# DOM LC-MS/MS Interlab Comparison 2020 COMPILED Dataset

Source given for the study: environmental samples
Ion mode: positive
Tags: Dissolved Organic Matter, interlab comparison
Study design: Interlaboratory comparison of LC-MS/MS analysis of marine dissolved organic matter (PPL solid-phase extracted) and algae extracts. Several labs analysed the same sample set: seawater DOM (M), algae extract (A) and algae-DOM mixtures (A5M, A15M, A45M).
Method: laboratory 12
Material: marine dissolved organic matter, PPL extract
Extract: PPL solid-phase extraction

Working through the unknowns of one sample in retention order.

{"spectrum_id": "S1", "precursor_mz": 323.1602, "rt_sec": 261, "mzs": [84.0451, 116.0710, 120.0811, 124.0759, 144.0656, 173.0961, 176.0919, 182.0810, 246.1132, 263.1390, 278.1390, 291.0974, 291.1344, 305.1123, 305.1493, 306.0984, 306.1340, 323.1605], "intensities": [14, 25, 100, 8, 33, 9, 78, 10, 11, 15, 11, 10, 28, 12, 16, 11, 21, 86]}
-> [M+H]+ of C16H22N2O5; a weak lead is COC(=O)CCC(NC(=O)C(N)Cc1ccccc1)C(=O)OC or something close to it.
Peak formulas, by exact mass: 323.1605 C16H23N2O5+ precursor; 306.1340 C16H20NO5+; 305.1493 C16H21N2O4+; 291.1344 C15H19N2O4+; 278.1390 C15H20NO4+; 263.1390 C14H19N2O3+; 246.1132 C14H16NO3+; 182.0810 C9H12NO3+; 176.0919 C7H14NO4+; 173.0961 C12H13O+; 144.0656 C6H10NO3+; 124.0759 C7H10NO+; 120.0811 C8H10N+; 116.0710 C5H10NO2+; 84.0451 C4H6NO+
Structure candidates for C16H22N2O5 [M+H]+, most likely first: COC(=O)CCC(NC(=O)C(N)Cc1ccccc1)C(=O)OC (49%); something else (51%)

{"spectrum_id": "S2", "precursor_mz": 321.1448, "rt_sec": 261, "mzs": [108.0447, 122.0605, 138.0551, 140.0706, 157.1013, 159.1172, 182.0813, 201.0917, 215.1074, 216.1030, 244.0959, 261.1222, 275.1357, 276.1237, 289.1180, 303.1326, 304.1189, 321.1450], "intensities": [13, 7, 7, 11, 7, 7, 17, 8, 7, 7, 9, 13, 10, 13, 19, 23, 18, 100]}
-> Composition C16H21N2O5+; not identified further. A better scan would help confirm this.
Peak formulas, by exact mass: 321.1450 C16H21N2O5+ precursor; 304.1189 C16H18NO5+; 289.1180 C15H17N2O4+; 276.1237 C15H18NO4+; 216.1030 C13H14NO2+; 215.1074 C14H15O2+; 201.0917 C13H13O2+; 182.0813 C9H12NO3+; 159.1172 C12H15+; 157.1013 C12H13+; 140.0706 C7H10NO2+; 138.0551 C7H8NO2+; 122.0605 C7H8NO+; 108.0447 C6H6NO+

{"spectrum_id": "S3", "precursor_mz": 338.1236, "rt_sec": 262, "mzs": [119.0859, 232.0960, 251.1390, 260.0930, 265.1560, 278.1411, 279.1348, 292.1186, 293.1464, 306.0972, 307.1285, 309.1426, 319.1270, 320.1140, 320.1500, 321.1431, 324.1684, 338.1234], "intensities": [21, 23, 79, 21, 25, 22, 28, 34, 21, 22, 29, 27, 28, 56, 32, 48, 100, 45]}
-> Tentative composition C16H20NO7+.
Peak formulas, by exact mass: 338.1234 C16H20NO7+ precursor; 320.1140 C16H18NO6+; 306.0972 C15H16NO6+; 292.1186 C15H18NO5+; 260.0930 C14H14NO4+; 119.0859 C9H11+
